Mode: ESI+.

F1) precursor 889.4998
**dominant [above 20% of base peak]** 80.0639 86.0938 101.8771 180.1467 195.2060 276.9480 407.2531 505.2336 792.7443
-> Ion formula probably C50H75NaO10P+. This ion alone may not settle the call. Much of the strong signal is not assigned to this ion. RT = 2.3 min Collision energy 30.

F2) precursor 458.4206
**dominant [above 20% of base peak]** 59.0613 88.1128 [C5H14N+]
**intermediate [5-20%]** 97.0281 [C5H5O2+] 303.0781 354.2573
-> Ion formula probably C27H56NO4+. RT = 2.3 min Collision energy 30.

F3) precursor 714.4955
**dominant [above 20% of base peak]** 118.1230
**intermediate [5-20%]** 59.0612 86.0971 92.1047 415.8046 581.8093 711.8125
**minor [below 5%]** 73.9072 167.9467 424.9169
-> Low-mass fragments fit 118.1230 C6H16NO+, 86.0971 C5H12N+, 59.0612 C2H7N2+. RT = 2.4 min Collision energy 30.

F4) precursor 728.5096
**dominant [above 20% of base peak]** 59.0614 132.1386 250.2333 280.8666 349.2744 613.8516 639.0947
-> Tentative formulas, best first: C43H70NO8+, score 0.12. Low-mass fragments fit 132.1386 C7H18NO+. RT = 2.4 min Collision energy 30.

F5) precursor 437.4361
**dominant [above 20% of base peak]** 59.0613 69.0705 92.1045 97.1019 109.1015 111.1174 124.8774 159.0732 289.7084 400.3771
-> Ion formula probably C29H57O2+. Much of the strong signal is not assigned to this ion. The spectrum may be mixed. RT = 2.4 min Collision energy 30.

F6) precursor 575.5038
**dominant [above 20% of base peak]** 59.0614 67.0550 [C5H7+] 69.0707 [C5H9+] 81.0707 [C6H9+] 83.0864 [C6H11+] 95.0862 [C7H11+] 97.1019 [C7H13+] 109.1019 [C8H13+] 121.1015 [C9H13+] 575.5037 [C37H67O4+ precursor]
-> Ion formula probably C37H67O4+. RT = 2.4 min Collision energy 30.

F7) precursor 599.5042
**dominant [above 20% of base peak]** 57.0708 [C4H9+] 59.0615 71.0865 [C5H11+] 81.0706 [C6H9+] 85.1021 [C6H13+] 91.0548 [C7H7+] 92.1037 95.0862 [C7H11+] 109.1014 [C8H13+] 313.2740
-> Ion formula probably C37H68NaO4+. This ion alone may not settle the call. RT = 2.4 min Collision energy 30.

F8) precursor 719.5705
**dominant [above 20% of base peak]** 184.0736 [C5H15NO4P+]
**intermediate [5-20%]** 86.0970 [C5H12N+] 92.1055 218.2647 586.3653 717.0488
**minor [below 5%]** 59.0615 [C2H7N2+]
-> Ion formula probably C39H80N2O7P+. RT = 2.5 min Collision energy 30.

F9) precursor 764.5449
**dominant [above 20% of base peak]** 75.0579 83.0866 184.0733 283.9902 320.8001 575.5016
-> Ion formula probably C40H79NO10P+. This scan alone may not settle the call. RT = 2.5 min Collision energy 30.

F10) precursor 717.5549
**dominant [above 20% of base peak]** 184.0736 [C5H15NO4P+]
**intermediate [5-20%]** 86.0973 [C5H12N+]
**minor [below 5%]** 59.0612 [C2H7N2+] 60.0819 76.9607 92.1053 125.0002 [C2H6O4P+] 515.6676
-> Ion formula probably C39H78N2O7P+. RT = 2.5 min Collision energy 30.

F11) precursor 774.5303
**dominant [above 20% of base peak]** 67.0551 [C5H7+] 81.0707 [C6H9+] 83.0862 [C6H11+] 92.1042 95.0862 [C7H11+] 184.0735 [C5H15NO4P+] 589.5168
**intermediate [5-20%]** 69.0707 [C5H9+] 97.1022 [C7H13+] 326.8215
-> Ion formula C41H77NO10P+; adduct and structure open. Class: Glycerophospholipids. RT = 2.5 min Collision energy 30.

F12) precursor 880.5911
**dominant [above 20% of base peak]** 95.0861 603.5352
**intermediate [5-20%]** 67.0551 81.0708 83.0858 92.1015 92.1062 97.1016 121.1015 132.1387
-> Ion formula C45H87NO13P+; adduct and structure open. RT = 2.5 min Collision energy 30.

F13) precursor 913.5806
**dominant [above 20% of base peak]** 67.0551 [C5H7+] 71.0862 [C5H11+] 93.0710 [C7H9+] 95.0862 [C7H11+] 183.9277 199.1337 [C11H19O3+] 233.1898 304.1936 653.5508 [C36H78O7P+] 853.9761
-> Likely the lipid PI 40:5 (C49H85O13P, [M+H]+). RT = 2.6 min Collision energy 30.

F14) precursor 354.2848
**dominant [above 20% of base peak]** 92.1016 103.0759 [C5H11O2+]
**intermediate [5-20%]** 59.0500 [C3H7O+] 87.0446 [C4H7O2+] 101.0967 [C6H13O+] 112.8431 123.9459 161.0139 230.8979 287.3502
-> C17H40NO6+; most likely C17H36O6 as [M+NH4]+. No structure assigned. Class: Organooxygen compounds. RT = 2.8 min Collision energy 30.
Possible structures for C17H36O6 [M+NH4]+ (probability): 23% CCCCOCCOCCOCOCCOCCOCCCC | 77% not listed

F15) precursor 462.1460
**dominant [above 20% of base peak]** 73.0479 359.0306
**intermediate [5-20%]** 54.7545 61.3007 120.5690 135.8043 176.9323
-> Reads as siloxane background ion. This scan alone may not settle the call. RT = 2.8 min Collision energy 30.

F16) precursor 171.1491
**dominant [above 20% of base peak]** 72.0452 [C3H6NO+ (loss of C6H13N)] 89.0716 [C3H9N2O+ (loss of C6H10)] 171.1495 [C9H19N2O+ precursor]
**intermediate [5-20%]** 57.0709 [C4H9+ (loss of C5H10N2O)] 69.0712 [C5H9+ (loss of C4H10N2O)] 83.0862 [C6H11+ (loss of C3H8N2O)] 111.0444 111.0809 [C7H11O+ (loss of C2H8N2)] 113.0600 125.0958
-> Tentatively 3-Cyclohexyl-1,1-dimethylurea, CN(C)C(=O)NC1CCCCC1 (C9H18N2O, [M+H]+). RT = 2.8 min Collision energy 30.
Possible structures for C9H18N2O [M+H]+ (probability): 63% 3-Cyclohexyl-1,1-dimethylurea, CN(C)C(=O)NC1CCCCC1 | 37% not listed

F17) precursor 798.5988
**dominant [above 20% of base peak]** 184.0735 [C5H15NO4P+]
**intermediate [5-20%]** 86.0972 [C5H12N+]
**minor [below 5%]** 92.1000 92.1060 125.0002 [C2H6O4P+] 162.9565
-> Ion formula probably C45H85NO8P+. Class: Glycerophospholipids. RT = 2.8 min Collision energy 30.

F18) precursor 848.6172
**dominant [above 20% of base peak]** 184.0736 [C5H15NO4P+]
**intermediate [5-20%]** 92.1026 124.1162 223.0866 246.9534 558.6757 729.3793
-> Ion formula probably C49H87NO8P+. RT = 2.9 min Collision energy 30.

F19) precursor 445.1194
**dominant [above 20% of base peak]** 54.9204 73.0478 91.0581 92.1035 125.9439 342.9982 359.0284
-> Ion formula probably C20H26KN2O5S+. Much of the strong signal is not assigned to this ion. RT = 2.9 min Collision energy 30.

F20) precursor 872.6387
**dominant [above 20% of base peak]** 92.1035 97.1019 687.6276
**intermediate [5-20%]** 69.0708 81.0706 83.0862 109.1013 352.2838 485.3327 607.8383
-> Ion formula C48H91NO10P+; adduct and structure open. RT = 2.9 min Collision energy 30.

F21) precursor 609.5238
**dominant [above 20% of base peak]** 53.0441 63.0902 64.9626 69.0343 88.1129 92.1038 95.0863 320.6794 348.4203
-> Low-mass fragments fit 95.0863 C7H11+, 88.1129 C5H14N+, 69.0343 C4H5O+. RT = 2.9 min Collision energy 30.

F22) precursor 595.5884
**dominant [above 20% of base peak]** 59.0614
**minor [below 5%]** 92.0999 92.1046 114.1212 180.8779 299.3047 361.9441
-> Tentative formulas, best first: C36H75N4O2+, score 0.11. Low-mass fragments fit 59.0614 C2H7N2+. RT = 3.0 min Collision energy 30.

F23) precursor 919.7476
**dominant [above 20% of base peak]** 184.0735 [C5H15NO4P+]
**intermediate [5-20%]** 93.1102 106.1442 111.8419 364.3195 565.4761
-> Likely the lipid PS O-45:1 (C51H100NO9P, [M+NH4]+). RT = 3.0 min Collision energy 30.

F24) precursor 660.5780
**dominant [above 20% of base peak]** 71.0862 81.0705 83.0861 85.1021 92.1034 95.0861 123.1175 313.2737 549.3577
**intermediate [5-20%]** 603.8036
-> C38H78NO7+; most likely C38H74O7 as [M+NH4]+. No structure assigned. RT = 3.0 min Collision energy 30.

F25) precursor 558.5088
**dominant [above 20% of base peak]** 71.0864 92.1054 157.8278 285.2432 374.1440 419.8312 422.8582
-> Ion formula probably C33H68NO5+. Much of the strong signal is not assigned to this ion. RT = 3.0 min Collision energy 30.

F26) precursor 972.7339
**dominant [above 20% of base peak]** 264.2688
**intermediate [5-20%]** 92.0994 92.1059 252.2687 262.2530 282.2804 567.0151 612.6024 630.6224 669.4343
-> Ion formula C54H102NO13+; adduct and structure open. RT = 3.0 min Collision energy 30.

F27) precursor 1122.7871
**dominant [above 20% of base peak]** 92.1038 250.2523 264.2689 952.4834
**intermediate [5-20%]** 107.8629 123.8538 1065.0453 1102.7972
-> Ion formula probably C59H112NO18+. Much of the strong signal is not assigned to this ion. RT = 3.0 min Collision energy 30.

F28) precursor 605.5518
**dominant [above 20% of base peak]** 57.0709 [C4H9+] 69.0709 [C5H9+] 71.0866 [C5H11+] 81.0708 [C6H9+] 83.0863 [C6H11+] 85.1021 [C6H13+] 95.0864 [C7H11+] 97.1020 [C7H13+] 109.1019 [C8H13+] 605.5515 [C39H73O4+ precursor]
-> Ion formula probably C39H73O4+. RT = 3.1 min Collision energy 30.

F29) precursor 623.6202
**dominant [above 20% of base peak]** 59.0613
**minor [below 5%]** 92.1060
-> Tentative formulas, best first: C38H79N4O2+, score 0.32. Low-mass fragments fit 59.0613 C2H7N2+. RT = 3.1 min Collision energy 30.

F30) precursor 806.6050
**dominant [above 20% of base peak]** 184.0735 [C5H15NO4P+]
**intermediate [5-20%]** 67.0550 [C5H7+] 86.0971 [C5H12N+] 92.1036 95.0862 [C7H11+] 387.2889 415.3180
**minor [below 5%]** 79.0551 [C6H7+] 81.0706 [C6H9+] 121.1010 [C9H13+]
-> Ion formula probably C47H85NO7P+. RT = 3.1 min Collision energy 30.

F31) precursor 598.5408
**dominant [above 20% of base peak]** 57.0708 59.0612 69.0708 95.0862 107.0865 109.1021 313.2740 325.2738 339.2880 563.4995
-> Ion formula C36H72NO5+; adduct and structure open. RT = 3.1 min Collision energy 30.

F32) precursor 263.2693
**dominant [above 20% of base peak]** 132.1385 [C7H18NO+ (loss of C7H17NO)]
**intermediate [5-20%]** 146.1543 [C8H20NO+ (loss of C6H15NO)]
**minor [below 5%]** 86.0972 [C5H12N+ (loss of C9H23NO2)] 90.0920 119.0193 161.0660
-> Ion formula probably C14H35N2O2+. This scan alone may not settle the call. RT = 3.1 min Collision energy 30.

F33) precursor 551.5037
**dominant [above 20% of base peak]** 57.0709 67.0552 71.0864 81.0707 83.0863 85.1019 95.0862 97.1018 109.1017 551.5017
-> Low-mass fragments fit 109.1017 C8H13+, 97.1018 C7H13+, 95.0862 C7H11+, 85.1019 C6H13+, 83.0863 C6H11+, 81.0707 C6H9+, 71.0864 C5H11+, 67.0552 C5H7+. RT = 3.1 min Collision energy 30.

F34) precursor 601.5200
**dominant [above 20% of base peak]** 67.0552 [C5H7+] 69.0709 [C5H9+] 81.0707 [C6H9+] 83.0862 [C6H11+] 93.0703 [C7H9+] 95.0862 [C7H11+] 109.1018 [C8H13+] 121.1014 [C9H13+] 123.1171 [C9H15+] 601.5182 [C39H69O4+ precursor]
-> C39H69O4+; most likely C39H70O5 as [M+H-H2O]+. No structure assigned. Class: Glycerolipids. RT = 3.2 min Collision energy 30.

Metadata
Sample origin: Homo sapiens
Instrument: Thermo Q Exactive Orbitrap
Run details: method: positive ion mode, C18 reversed phase; material: melanoma cells; extract: methanol; strain: A375; chromatography: Reversed phase; Phenomenex Kinetex C18 (30 x 2.1mm,1.7 um)
Title: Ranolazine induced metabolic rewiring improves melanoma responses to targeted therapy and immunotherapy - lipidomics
